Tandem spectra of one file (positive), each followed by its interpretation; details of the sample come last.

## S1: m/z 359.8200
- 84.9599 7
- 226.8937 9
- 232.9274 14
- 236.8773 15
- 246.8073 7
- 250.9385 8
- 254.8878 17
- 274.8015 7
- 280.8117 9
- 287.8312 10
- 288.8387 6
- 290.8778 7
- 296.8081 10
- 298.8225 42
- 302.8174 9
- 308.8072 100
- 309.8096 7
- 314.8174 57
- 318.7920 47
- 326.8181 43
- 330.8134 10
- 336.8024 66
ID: Likely inorganic or metal-containing ion. tR 8.4 min.

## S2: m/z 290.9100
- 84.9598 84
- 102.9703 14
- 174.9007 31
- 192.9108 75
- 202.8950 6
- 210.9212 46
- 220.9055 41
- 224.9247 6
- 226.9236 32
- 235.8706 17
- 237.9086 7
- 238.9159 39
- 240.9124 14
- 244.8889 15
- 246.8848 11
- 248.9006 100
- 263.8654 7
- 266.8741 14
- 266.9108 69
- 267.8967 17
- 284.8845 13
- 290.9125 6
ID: Likely inorganic or metal-containing ion. tR 8.4 min.

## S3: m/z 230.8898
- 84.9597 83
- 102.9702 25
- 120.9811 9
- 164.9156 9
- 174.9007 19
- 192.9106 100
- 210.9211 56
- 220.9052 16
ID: Likely inorganic or metal-containing ion. tR 8.4 min.

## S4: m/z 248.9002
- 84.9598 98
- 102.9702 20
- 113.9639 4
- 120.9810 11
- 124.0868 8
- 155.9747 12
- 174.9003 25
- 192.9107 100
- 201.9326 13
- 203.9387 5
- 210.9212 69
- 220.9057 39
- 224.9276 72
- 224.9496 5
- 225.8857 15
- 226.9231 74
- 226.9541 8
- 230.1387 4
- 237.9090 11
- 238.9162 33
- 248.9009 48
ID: Likely inorganic or metal-containing ion. tR 8.4 min.

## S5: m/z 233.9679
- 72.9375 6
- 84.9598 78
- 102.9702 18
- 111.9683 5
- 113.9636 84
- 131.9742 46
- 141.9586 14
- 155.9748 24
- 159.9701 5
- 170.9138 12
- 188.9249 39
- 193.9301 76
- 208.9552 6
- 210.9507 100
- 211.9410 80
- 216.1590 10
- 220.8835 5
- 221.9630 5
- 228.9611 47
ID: Likely inorganic or metal-containing ion. tR 8.4 min.

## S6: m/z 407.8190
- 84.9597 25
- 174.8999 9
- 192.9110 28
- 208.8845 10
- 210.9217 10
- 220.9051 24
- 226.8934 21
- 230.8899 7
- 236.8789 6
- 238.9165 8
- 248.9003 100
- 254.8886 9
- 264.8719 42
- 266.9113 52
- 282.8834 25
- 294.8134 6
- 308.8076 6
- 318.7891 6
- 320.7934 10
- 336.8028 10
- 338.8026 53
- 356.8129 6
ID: Likely inorganic or metal-containing ion. tR 8.4 min.

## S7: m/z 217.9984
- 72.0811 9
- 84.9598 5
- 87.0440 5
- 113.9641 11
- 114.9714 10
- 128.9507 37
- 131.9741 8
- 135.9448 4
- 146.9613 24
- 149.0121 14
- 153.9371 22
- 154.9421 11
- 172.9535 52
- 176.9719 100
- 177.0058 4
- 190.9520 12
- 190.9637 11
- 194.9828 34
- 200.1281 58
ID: Likely inorganic or metal-containing ion. tR 8.4 min.

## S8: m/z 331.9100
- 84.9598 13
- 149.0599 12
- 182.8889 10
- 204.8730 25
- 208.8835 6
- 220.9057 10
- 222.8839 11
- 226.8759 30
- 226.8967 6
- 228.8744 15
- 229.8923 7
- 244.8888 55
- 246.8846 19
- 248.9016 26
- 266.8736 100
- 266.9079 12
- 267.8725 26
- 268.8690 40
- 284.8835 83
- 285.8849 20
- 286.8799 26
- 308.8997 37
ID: Likely inorganic or metal-containing ion. tR 8.4 min.

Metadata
Source given for the study: environmental samples
Mass spectrometer: Q Exactive
Study design: Untargeted LC-MS/MS metabolomics of environmental samples from the Earth Microbiome Project 500 (EMP500) sample set. The runs are samples spread over plates, plus blanks, washes and standard mixes.
Preparation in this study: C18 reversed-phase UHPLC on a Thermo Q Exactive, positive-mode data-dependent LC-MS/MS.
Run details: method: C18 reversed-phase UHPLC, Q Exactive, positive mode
Project: EMP 500 Metabolomics
